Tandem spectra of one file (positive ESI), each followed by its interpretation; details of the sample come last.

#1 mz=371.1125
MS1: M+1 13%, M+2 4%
97.0287[23.27] = C5H5O2+
136.0617[100.00] = C5H6N5+ protonated adenine
137.0662[2.75]
172.0425[3.16]
200.0375[4.46] = C8H10NO3S+
218.0479[6.93] = C8H12NO4S+
236.0584[3.05]
Annotation: Likely s-adenosyl-l-cysteine, Nc1ncnc2c1ncn2C1OC(CSCC(N)C(=O)O)C(O)C1O (C13H18N6O5S, [M+H]+). tR 123 s. CE 30.
Chance of each structure for C13H18N6O5S [M+H]+: s-adenosyl-l-cysteine, Nc1ncnc2c1ncn2C1OC(CSCC(N)C(=O)O)C(O)C1O 0.72; something else 0.28

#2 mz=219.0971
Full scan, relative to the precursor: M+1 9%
60.0815[12.56] = C3H10N+
70.0657[2.93]
72.0813[17.97] = C4H10N+
84.0448[20.87] = C4H6NO+
84.0812[41.87] = C5H10N+
85.0400[2.76]
86.0968[4.96] = C5H12N+
90.0553[29.52] = C3H8NO2+
99.0443[2.00]
100.0219[4.16]
130.0498[27.78] = C5H8NO3+ loss of C3H7NO2
130.0862[2.28]
141.0545[5.53] = C7H9O3+ loss of CH6N2O2
154.0860[5.53]
156.0657[11.69] = C7H10NO3+ loss of CH5NO2
156.1017[100.00]
157.1055[4.62]
159.0655[3.20]
159.0859[2.03]
160.0425[6.50]
161.0376[3.15]
172.0965[5.44]
173.1283[8.02]
174.1122[2.19]
184.0604[4.86] = C8H10NO4+ loss of H2O + NH3
202.0706[7.81] = C8H12NO5+ loss of NH3
219.0982[4.05] = C8H15N2O5+ precursor
Annotation: C8H15N2O5+; most likely C8H14N2O5 as [M+H]+. No structure assigned. tR 123 s. CE 30.

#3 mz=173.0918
58.0657[2.57]
70.0657[19.97] = C4H8N+
72.0812[4.16] = C4H10N+
84.0448[4.59] = C4H6NO+ loss of C3H7NO2
84.0812[8.86] = C5H10N+ loss of C2H3NO3
86.0968[3.98]
114.0551[7.12] = C5H8NO2+ loss of C2H5NO
116.0707[100.00] = C5H10NO2+ loss of C2H3NO
117.0742[2.98]
126.0914[2.14]
127.0865[9.35] = C6H11N2O+ loss of CH2O2
128.0705[9.86] = C6H10NO2+ loss of CH3NO
128.1068[4.82]
130.0498[5.47] = C5H8NO3+ loss of C2H5N
145.0971[2.91]
156.1014[2.53]
173.0919[28.47] = C7H13N2O3+ precursor
Annotation: [M+H]+ of C7H12N2O3; probably Glycyl-L-proline, NCC(=O)N1CCCC1C(=O)O or a near isomer. tR 124 s. CE 30.
Chance of each structure for C7H12N2O3 [M+H]+: Glycyl-L-proline, NCC(=O)N1CCCC1C(=O)O 0.82; something else 0.18

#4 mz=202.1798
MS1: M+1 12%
57.0706[0.59]
60.0815[1.50] = C3H10N+
62.0607[11.48] = C2H8NO+
84.0810[0.60]
85.0651[1.34] = C5H9O+
102.0916[28.54] = C5H12NO+
103.0951[0.72]
116.0706[1.13]
123.1167[1.51] = C9H15+ loss of C2H9NO2
146.1175[1.65] = C7H16NO2+ loss of C4H8
202.1800[100.00] = C11H24NO2+ precursor
Annotation: Likely 4-Hydroxy-1-(2-hydroxyethyl)-2,2,6,6-tetramethylpiperidine, CC1(C)CC(O)CC(C)(C)N1CCO (C11H23NO2, [M+H]+). tR 124 s. CE 30.
Chance of each structure for C11H23NO2 [M+H]+: 4-Hydroxy-1-(2-hydroxyethyl)-2,2,6,6-tetramethylpiperidine, CC1(C)CC(O)CC(C)(C)N1CCO 0.78; 1-(2-hydroxyethyl)-2,2,5,6-tetramethylpiperidin-4-ol, CC1C(O)CC(C)(C)N(CCO)C1C 0.04; 1-(2-hydroxyethyl)-2,2,5,5-tetramethylpiperidin-4-ol, CC1(C)CN(CCO)C(C)(C)CC1O 0.04; something else 0.14

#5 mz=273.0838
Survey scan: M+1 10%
137.0457[100.00] = C5H5N4O+
138.0501[2.70]
Annotation: Best ion formula, uncertain: C10H9N8O2+. tR 124 s. CE 30.

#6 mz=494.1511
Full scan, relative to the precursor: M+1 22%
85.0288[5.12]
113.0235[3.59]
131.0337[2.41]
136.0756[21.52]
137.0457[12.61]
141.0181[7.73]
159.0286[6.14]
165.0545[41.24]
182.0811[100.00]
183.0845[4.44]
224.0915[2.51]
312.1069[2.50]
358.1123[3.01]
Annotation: Ranked ion formulas (unconfirmed): C20H24N5O10+, score 0.39. By mass alone: 137.0457 C5H5N4O+, 136.0756 C8H10NO+, 85.0288 C4H5O2+. Commonly read as 136.0756 (tyrosine immonium), though other structures fit. tR 124 s. CE 30.

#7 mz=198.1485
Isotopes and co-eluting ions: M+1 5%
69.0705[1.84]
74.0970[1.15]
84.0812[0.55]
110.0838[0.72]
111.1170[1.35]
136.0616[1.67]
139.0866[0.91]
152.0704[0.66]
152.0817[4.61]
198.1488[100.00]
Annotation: Best ion formula, uncertain: C11H20NO2+. This scan alone may not settle the call. tR 125 s. CE 30.

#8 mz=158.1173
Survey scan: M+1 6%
58.0658[2.35] = C3H8N+
60.0815[1.86] = C3H10N+ loss of C5H6O2
70.0657[1.26] = C4H8N+ loss of C4H8O2
72.0813[1.46] = C4H10N+ loss of C4H6O2
98.0605[0.75] = C5H8NO+ loss of C3H8O
100.0218[4.82]
112.0757[1.79] = C6H10NO+ loss of C2H6O
158.1174[100.00] = C8H16NO2+ precursor
Annotation: C8H16NO2+; most likely C8H15NO2 as [M+H]+. No structure assigned. tR 125 s. CE 30.

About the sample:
Species: Mus musculus
Instrument: Thermo Q Exactive Orbitrap
Treatment: sham surgery
Strain: C57BL/6
Time: day 21 after surgery
Material: kidney
Method: positive mode
Title: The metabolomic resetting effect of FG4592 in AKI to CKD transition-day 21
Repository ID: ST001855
